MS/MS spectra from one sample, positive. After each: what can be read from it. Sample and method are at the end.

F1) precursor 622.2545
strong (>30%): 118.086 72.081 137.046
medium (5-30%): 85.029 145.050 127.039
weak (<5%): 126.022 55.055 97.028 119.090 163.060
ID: Small ions: 137.046 C5H5N4O+, 127.039 C6H7O3+, 118.086 C5H12NO2+, 85.029 C4H5O2+, 72.081 C4H10N+. RT 0.3 min.

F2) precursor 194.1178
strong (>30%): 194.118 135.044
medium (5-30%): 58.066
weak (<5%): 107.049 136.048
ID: [M]+ of C11H16NO2; best candidate, uncertain: (4-carboxyphenyl)methyl-trimethylazanium, C[N+](C)(C)Cc1ccc(C(=O)O)cc1. Confidence 0.58. RT 0.0 min.
Candidates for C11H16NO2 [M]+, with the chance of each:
  0.58 (4-carboxyphenyl)methyl-trimethylazanium, C[N+](C)(C)Cc1ccc(C(=O)O)cc1
  0.06 (3-carboxyphenyl)methyl-trimethylazanium, C[N+](C)(C)Cc1cccc(C(=O)O)c1
  0.36 not listed
Fragment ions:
  194.118 C11H16NO2+ precursor
  135.044 C8H7O2+ (loss of C3H9N)
  107.049 C7H7O+ (loss of C4H9NO)
  58.066 C3H8N+

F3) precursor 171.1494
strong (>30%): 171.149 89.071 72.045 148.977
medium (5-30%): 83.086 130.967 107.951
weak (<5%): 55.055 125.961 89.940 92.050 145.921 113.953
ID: Ion C9H19N2O+, likely [M+H]+ of C9H18N2O; structure open. Confidence 0.88. RT 0.0 min.
Candidates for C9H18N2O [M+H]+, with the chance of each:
  0.25 3-Cyclohexyl-1,1-dimethylurea, CN(C)C(=O)NC1CCCCC1
  0.75 not listed
Fragment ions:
  171.149 C9H19N2O+ precursor
  89.071 C3H9N2O+ (loss of C6H10)
  83.086 C6H11+ (loss of C3H8N2O)
  72.045 C3H6NO+ (loss of C6H13N)

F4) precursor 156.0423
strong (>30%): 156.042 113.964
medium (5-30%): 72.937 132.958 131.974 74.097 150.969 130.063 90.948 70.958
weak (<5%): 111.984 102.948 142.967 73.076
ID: Likely inorganic or metal-containing ion. This scan alone may not settle the call. Confidence 0.78. RT 0.1 min.

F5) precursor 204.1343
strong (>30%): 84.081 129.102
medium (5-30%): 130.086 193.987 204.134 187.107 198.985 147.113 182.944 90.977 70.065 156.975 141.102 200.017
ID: [M+H]+ of C8H17N3O3; probably GK dipeptide, NCCCCC(NC(=O)CN)C(=O)O or a near isomer. Class: Carboxylic acids and derivatives. Confidence 0.76. RT 0.2 min.
Candidates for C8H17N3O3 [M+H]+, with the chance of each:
  0.76 GK dipeptide, NCCCCC(NC(=O)CN)C(=O)O
  0.04 lysylglycine, NCCCCC(N)C(=O)NCC(=O)O
  0.20 not listed
Fragment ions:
  204.134 C8H18N3O3+ precursor
  187.107 C8H15N2O3+ (loss of NH3)
  147.113 C6H15N2O2+ (loss of C2H3NO)
  141.102 C7H13N2O+ (loss of CH5NO2)
  130.086 C6H12NO2+ (loss of C2H6N2O)
  129.102 C6H13N2O+ (loss of C2H5NO2)
  84.081 C5H10N+
  70.065 C4H8N+

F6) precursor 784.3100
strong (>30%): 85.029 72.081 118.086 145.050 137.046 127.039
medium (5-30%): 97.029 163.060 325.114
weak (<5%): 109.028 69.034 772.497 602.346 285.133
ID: Small ions: 127.039 C6H7O3+, 118.086 C5H12NO2+, 97.029 C5H5O2+, 85.029 C4H5O2+, 72.081 C4H10N+. RT 0.3 min.

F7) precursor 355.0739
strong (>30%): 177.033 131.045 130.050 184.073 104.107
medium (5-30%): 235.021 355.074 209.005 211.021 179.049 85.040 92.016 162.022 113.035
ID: Small ions: 130.050 C5H8NO3+, 113.035 C4H5N2O2+, 104.107 C5H14NO+, 85.040 C3H5N2O+. Possible markers: 104.107 (choline). Ranked ion formulas (unconfirmed): C10H19N4O6S2+ (100% of fragment height). RT 0.4 min.

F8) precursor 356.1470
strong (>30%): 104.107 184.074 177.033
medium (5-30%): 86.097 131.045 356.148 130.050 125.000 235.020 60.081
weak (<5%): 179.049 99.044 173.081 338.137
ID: A weak lead: LPC 5:1;O, C13H26NO8P, [M+H]+. Confidence 0.81. RT 0.4 min.
Fragment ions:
  356.148 C13H27NO8P+ precursor
  184.074 C5H15NO4P+
  179.049 C13H7O+
  173.081 C8H13O4+
  130.050 C5H8NO3+
  125.000 C2H6O4P+
  104.107 C5H14NO+
  99.044 C5H7O2+
  86.097 C5H12N+
  60.081 C3H10N+

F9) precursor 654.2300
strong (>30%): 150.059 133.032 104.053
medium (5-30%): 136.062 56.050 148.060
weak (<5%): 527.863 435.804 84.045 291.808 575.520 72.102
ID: Small ions: 136.062 C5H6N5+, 56.050 C3H6N+. RT 0.3 min.

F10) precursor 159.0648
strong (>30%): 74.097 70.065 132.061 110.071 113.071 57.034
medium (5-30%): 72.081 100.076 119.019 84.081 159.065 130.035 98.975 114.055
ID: Small ions: 114.055 C5H8NO2+, 113.071 C5H9N2O+, 110.071 C5H8N3+, 57.034 C3H5O+. Possible markers: 110.071 (histidine immonium). RT 0.2 min.

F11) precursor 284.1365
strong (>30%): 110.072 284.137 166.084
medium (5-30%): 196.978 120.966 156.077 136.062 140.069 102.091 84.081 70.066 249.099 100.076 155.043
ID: Small ions: 156.077 C6H10N3O2+, 136.062 C5H6N5+, 110.072 C5H8N3+, 102.091 C5H12NO+, 100.076 C5H10NO+, 84.081 C5H10N+, 70.066 C4H8N+. Possible markers: 136.062 (protonated adenine), 110.072 (histidine immonium). RT 0.3 min.

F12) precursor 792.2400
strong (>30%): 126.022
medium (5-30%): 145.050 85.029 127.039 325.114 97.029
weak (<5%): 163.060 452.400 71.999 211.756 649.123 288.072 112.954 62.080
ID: Small ions: 127.039 C6H7O3+, 97.029 C5H5O2+, 85.029 C4H5O2+. RT 0.3 min.

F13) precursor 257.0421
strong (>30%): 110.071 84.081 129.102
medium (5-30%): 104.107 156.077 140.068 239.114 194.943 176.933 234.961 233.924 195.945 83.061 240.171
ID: Small ions: 110.071 C5H8N3+, 83.061 C4H7N2+. Possible markers: 110.071 (histidine immonium). RT 0.2 min.

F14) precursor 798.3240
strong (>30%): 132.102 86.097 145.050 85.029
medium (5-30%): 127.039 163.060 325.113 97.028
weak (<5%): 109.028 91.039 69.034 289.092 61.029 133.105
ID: Tentative composition C30H56NO23+. Confidence 0.72. RT 0.4 min.
Fragment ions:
  325.113 C12H21O10+
  163.060 C6H11O5+
  145.050 C6H9O4+
  132.102 C6H14NO2+
  127.039 C6H7O3+
  109.028 C6H5O2+
  97.028 C5H5O2+
  91.039 C3H7O3+
  86.097 C5H12N+
  85.029 C4H5O2+

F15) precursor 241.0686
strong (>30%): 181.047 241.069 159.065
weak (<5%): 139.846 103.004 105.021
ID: [M+Na]+ of C9H14O6; probably triacetin, CC(=O)OCC(COC(C)=O)OC(C)=O or a near isomer. Confidence 0.81. RT 0.0 min.
Candidates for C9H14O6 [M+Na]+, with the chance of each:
  0.44 triacetin, CC(=O)OCC(COC(C)=O)OC(C)=O
  0.06 dimethyl 3-acetyloxypentanedioate, COC(=O)CC(CC(=O)OC)OC(C)=O
  0.50 not listed
Fragment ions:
  241.069 C9H14NaO6+ precursor
  181.047 C7H10NaO4+ (loss of C2H4O2)
  159.065 C7H11O4+ (loss of C2H3NaO2)

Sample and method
Source: Mus musculus
Mass spectrometer: Q Exactive
Extract: methanol-water (1:1)
Material: liver
Method: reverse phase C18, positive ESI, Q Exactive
Project: ABX 3D Mouse Plates 1-16
